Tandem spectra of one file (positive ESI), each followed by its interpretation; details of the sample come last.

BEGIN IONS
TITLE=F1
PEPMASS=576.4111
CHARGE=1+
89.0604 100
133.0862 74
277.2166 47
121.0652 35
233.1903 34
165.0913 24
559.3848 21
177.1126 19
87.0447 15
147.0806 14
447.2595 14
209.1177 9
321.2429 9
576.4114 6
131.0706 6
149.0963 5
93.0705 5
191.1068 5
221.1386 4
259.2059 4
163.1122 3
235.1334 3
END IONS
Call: Assigned ions: 277.2166 C18H29O2+, 133.0862 C6H13O3+, 89.0604 C4H9O2+. [M+NH4]+ of C30H54O9; best candidate, uncertain: Anapoe-X-114, CC(C)(C)CC(C)(C)c1ccc(OCCOCCOCCOCCOCCOCCOCCOCCO)cc1. (p = 0.53). Retention 52 s.
Possible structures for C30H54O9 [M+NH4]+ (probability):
  0.53 Anapoe-X-114, CC(C)(C)CC(C)(C)c1ccc(OCCOCCOCCOCCOCCOCCOCCOCCO)cc1
  0.11 CCCCCCCCc1ccc(OCCOCCOCCOCCOCCOCCOCCOCCO)cc1
  0.36 not listed

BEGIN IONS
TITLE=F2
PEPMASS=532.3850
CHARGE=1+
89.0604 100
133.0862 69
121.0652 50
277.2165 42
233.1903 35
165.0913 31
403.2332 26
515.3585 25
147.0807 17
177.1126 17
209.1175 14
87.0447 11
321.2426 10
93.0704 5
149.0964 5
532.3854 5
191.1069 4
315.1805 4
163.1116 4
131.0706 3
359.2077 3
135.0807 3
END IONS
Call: [M+NH4]+ of C28H50O8, probably CC(C)(C)CC(C)(C)c1ccc(OCCOCCOCCOCCOCCOCCOCCO)cc1. (p = 0.74). Retention 52 s.
Possible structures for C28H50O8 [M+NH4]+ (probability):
  0.74 CC(C)(C)CC(C)(C)c1ccc(OCCOCCOCCOCCOCCOCCOCCO)cc1
  0.26 not listed

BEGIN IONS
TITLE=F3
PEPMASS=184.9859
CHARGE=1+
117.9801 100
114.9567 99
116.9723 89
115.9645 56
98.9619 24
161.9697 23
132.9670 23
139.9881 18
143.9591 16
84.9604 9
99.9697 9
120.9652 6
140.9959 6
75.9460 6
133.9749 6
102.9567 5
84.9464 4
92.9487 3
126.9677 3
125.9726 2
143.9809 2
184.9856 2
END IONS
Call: Likely inorganic or metal-containing ion. (p = 0.80). Retention 65 s.

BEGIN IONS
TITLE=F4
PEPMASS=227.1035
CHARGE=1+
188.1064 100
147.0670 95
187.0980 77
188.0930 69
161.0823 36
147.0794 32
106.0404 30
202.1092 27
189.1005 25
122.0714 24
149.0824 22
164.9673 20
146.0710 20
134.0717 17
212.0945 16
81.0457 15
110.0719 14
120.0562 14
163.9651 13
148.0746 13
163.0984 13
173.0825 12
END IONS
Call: Ion formula probably C10H15N2O4+. May be an in-source fragment. Retention 60 s.

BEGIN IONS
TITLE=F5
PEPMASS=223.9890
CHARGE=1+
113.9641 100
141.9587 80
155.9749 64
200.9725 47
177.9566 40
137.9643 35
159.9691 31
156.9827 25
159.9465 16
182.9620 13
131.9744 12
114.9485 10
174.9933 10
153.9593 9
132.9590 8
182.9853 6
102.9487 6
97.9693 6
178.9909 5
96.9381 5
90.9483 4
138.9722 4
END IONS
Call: Likely inorganic or metal-containing ion. (p = 0.80). Retention 65 s.

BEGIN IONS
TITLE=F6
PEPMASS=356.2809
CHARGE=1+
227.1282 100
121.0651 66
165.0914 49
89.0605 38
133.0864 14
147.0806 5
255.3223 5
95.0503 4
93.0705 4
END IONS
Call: [M+NH4]+ of C20H34O4; best candidate, uncertain: CC(C)(C)CC(C)(C)c1ccc(OCCOCCOCCO)cc1. (p = 0.63). Retention 53 s.
Possible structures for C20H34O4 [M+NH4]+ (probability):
  0.63 CC(C)(C)CC(C)(C)c1ccc(OCCOCCOCCO)cc1
  0.06 CCCCCC(C)(C)c1ccc(OCCOCCOCCO)cc1
  0.31 not listed

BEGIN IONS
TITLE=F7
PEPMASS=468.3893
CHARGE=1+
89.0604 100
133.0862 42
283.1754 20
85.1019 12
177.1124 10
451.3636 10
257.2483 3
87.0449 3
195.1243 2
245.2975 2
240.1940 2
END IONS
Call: Peaks explained: 451.3636 C24H51O7+, 283.1754 C12H27O7+, 85.1019 C6H13+. Ion C24H54NO7+, likely [M+NH4]+ of C24H50O7; structure open. (p = 0.84). Retention 62 s.
Possible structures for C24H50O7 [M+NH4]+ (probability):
  0.38 Hexaethylene glycol monododecyl ether, CCCCCCCCCCCCOCCOCCOCCOCCOCCOCCO
  0.05 CCCCCCCCCCC(C)OCCOCCOCCOCCOCCOCCO (in silico)
  0.57 not listed

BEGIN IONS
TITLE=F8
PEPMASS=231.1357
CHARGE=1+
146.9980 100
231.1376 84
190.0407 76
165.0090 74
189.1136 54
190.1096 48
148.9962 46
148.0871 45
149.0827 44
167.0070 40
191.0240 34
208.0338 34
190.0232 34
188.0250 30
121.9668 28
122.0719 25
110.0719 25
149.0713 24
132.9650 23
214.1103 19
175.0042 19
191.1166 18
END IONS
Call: Composition C11H15N6+; not identified further. This ion alone may not settle the call. Retention 63 s.

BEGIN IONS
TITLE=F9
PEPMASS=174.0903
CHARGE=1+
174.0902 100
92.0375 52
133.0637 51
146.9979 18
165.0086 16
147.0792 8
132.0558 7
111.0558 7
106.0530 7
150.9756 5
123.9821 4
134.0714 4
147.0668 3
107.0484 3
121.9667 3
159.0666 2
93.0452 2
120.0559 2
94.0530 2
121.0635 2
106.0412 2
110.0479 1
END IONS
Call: Precursor loses HCN to 147.0792. Fragments with one fitting formula: 134.0714 C7H8N3+, 132.0558 C7H6N3+. Retention 64 s.

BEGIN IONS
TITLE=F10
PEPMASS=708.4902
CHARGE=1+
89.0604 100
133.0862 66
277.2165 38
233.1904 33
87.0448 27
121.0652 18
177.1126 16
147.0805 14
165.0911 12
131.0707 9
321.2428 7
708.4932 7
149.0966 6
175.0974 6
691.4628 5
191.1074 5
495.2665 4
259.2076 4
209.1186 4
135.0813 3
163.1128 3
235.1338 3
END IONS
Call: [M+NH4]+ of C36H66O12; best candidate, uncertain: Octoxynol-11, CC(C)(C)CC(C)(C)c1ccc(OCCOCCOCCOCCOCCOCCOCCOCCOCCOCCOCCO)cc1. (p = 0.58). Retention 52 s.
Possible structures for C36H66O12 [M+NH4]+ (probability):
  0.58 Octoxynol-11, CC(C)(C)CC(C)(C)c1ccc(OCCOCCOCCOCCOCCOCCOCCOCCOCCOCCOCCO)cc1
  0.08 CCCCCCCCc1ccc(OCCOCCOCCOCCOCCOCCOCCOCCOCCOCCOCCO)cc1
  0.34 not listed

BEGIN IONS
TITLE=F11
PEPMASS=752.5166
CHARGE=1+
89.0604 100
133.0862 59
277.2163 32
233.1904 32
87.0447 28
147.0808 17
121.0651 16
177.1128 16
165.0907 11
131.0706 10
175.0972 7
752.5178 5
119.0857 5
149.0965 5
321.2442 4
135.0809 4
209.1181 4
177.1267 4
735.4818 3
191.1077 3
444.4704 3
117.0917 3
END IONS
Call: [M+NH4]+ of C38H70O13; best candidate, uncertain: CC(C)(C)CC(C)(C)c1ccc(OCCOCCOCCOCCOCCOCCOCCOCCOCCOCCOCCOCCO)cc1. Likely class: Benzene and substituted derivatives. (p = 0.59). Retention 53 s.
Possible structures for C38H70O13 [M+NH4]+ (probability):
  0.59 CC(C)(C)CC(C)(C)c1ccc(OCCOCCOCCOCCOCCOCCOCCOCCOCCOCCOCCOCCO)cc1
  0.08 CCCCCCCCc1ccc(OCCOCCOCCOCCOCCOCCOCCOCCOCCOCCOCCOCCO)cc1
  0.33 not listed

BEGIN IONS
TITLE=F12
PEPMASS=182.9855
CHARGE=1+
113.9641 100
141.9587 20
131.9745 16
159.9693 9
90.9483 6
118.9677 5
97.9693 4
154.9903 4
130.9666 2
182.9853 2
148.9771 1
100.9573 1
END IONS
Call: Likely inorganic or metal-containing ion. (p = 0.80). Retention 66 s.

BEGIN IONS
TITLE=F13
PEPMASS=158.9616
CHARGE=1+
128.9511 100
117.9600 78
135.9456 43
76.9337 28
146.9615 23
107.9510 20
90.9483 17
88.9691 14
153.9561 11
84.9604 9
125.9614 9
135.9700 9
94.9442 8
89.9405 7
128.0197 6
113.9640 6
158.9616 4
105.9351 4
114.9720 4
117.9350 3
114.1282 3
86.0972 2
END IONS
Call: Likely inorganic or metal-containing ion. (p = 0.80). Retention 66 s.

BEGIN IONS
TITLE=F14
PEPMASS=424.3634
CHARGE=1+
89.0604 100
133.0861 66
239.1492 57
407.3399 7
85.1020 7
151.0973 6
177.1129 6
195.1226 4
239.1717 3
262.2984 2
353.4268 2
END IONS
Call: Fragments: 407.3399 C22H47O6+, 239.1492 C10H23O6+, 151.0973 C6H15O4+, 85.1020 C6H13+. [M+NH4]+ of C22H46O6; probably Laureth-5, CCCCCCCCCCCCOCCOCCOCCOCCOCCO or a near isomer. (p = 0.80). Retention 62 s.
Possible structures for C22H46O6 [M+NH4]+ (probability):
  0.80 Laureth-5, CCCCCCCCCCCCOCCOCCOCCOCCOCCO
  0.20 not listed

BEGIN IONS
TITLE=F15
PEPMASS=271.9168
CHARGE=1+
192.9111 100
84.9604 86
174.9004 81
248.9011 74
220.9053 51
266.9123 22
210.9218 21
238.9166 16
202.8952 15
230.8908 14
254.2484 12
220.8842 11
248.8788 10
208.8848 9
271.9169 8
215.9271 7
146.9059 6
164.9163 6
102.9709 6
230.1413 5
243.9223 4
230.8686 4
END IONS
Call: Likely inorganic or metal-containing ion. (p = 0.80). Retention 66 s.

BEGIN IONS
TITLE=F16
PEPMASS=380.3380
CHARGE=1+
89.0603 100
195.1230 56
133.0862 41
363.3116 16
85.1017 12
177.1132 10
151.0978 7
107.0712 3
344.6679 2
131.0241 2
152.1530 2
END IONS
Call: Fragments: 363.3116 C20H43O5+, 195.1230 C8H19O5+, 85.1017 C6H13+. [M+NH4]+ of C20H42O5; probably 3,6,9,12-Tetraoxatetracosan-1-ol, CCCCCCCCCCCCOCCOCCOCCOCCO or a near isomer. (p = 0.82). Retention 62 s.
Possible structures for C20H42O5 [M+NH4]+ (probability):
  0.34 3,6,9,12-Tetraoxatetracosan-1-ol, CCCCCCCCCCCCOCCOCCOCCOCCO
  0.09 2-[2-[2-(2-dodecan-2-yloxyethoxy)ethoxy]ethoxy]ethanol, CCCCCCCCCCC(C)OCCOCCOCCOCCO
  0.06 2-[2-[2-(2-dodecan-3-yloxyethoxy)ethoxy]ethoxy]ethanol, CCCCCCCCCC(CC)OCCOCCOCCOCCO
  0.51 not listed

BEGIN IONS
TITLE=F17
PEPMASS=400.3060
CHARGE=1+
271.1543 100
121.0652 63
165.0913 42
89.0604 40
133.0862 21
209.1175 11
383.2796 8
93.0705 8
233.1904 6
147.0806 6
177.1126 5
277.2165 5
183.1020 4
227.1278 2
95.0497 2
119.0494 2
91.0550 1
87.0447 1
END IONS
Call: [M+NH4]+ of C22H38O5, probably Triton X-45(n=4), CC(C)(C)CC(C)(C)c1ccc(OCCOCCOCCOCCO)cc1. Likely class: Benzene and substituted derivatives. (p = 0.79). Retention 52 s.
Possible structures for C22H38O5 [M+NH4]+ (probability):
  0.79 Triton X-45(n=4), CC(C)(C)CC(C)(C)c1ccc(OCCOCCOCCOCCO)cc1
  0.21 not listed

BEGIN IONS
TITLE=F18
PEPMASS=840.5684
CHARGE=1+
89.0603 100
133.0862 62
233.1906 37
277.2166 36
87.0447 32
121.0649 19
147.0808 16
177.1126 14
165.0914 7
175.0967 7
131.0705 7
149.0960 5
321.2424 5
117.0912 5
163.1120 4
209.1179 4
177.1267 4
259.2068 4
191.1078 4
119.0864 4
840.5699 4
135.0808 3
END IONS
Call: Peaks explained: 133.0862 C6H13O3+, 89.0603 C4H9O2+. Ion C42H82NO15+, likely [M+NH4]+ of C42H78O15; structure open. (p = 0.73). Retention 51 s.
Possible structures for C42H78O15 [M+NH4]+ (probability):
  0.30 Triton X-100.14, CC(C)(C)CC(C)(C)c1ccc(OCCOCCOCCOCCOCCOCCOCCOCCOCCOCCOCCOCCOCCOCCO)cc1
  0.15 CCCCCCCCc1ccc(OCCOCCOCCOCCOCCOCCOCCOCCOCCOCCOCCOCCOCCOCCO)cc1
  0.55 not listed

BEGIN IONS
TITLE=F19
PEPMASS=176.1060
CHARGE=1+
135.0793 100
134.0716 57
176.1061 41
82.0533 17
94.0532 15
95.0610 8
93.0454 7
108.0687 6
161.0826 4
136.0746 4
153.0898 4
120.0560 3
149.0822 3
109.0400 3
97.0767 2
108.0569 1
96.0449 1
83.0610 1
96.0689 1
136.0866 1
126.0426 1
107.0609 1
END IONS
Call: Fragments with one fitting formula: 134.0716 C7H8N3+. Retention 61 s.

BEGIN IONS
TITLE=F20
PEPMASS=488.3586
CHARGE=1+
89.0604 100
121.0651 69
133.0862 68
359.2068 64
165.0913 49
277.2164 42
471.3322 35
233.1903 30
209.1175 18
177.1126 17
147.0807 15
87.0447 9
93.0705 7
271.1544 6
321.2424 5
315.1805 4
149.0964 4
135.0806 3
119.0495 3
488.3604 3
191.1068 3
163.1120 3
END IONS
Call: Fragment formulas: 471.3322 C26H47O7+, 359.2068 C18H31O7+, 233.1903 C16H25O+, 209.1175 C12H17O3+, 165.0913 C10H13O2+, 121.0651 C8H9O+. [M+NH4]+ of C26H46O7, probably CC(C)(C)CC(C)(C)c1ccc(OCCOCCOCCOCCOCCOCCO)cc1. (p = 0.78). Retention 52 s.
Possible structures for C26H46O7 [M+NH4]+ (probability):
  0.78 CC(C)(C)CC(C)(C)c1ccc(OCCOCCOCCOCCOCCOCCO)cc1
  0.22 not listed

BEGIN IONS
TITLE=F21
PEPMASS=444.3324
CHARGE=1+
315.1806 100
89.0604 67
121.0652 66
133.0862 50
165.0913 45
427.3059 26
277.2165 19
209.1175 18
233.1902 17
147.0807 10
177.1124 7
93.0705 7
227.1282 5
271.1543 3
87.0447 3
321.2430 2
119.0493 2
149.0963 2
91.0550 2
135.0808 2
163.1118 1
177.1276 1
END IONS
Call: [M+NH4]+ of C24H42O6, probably CC(C)(C)CC(C)(C)c1ccc(OCCOCCOCCOCCOCCO)cc1. (p = 0.77). Retention 52 s.
Possible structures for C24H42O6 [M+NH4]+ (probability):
  0.77 CC(C)(C)CC(C)(C)c1ccc(OCCOCCOCCOCCOCCO)cc1
  0.23 not listed

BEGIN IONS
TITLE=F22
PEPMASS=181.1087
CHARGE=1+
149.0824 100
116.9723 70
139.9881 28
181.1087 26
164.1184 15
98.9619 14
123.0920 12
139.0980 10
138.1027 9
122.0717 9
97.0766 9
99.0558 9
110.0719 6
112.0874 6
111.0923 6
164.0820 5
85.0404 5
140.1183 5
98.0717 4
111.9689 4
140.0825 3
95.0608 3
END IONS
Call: Ion C8H13N4O+, likely [M+H]+ of C8H12N4O; structure open. Retention 57 s.

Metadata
Instrument: Q Exactive
Sample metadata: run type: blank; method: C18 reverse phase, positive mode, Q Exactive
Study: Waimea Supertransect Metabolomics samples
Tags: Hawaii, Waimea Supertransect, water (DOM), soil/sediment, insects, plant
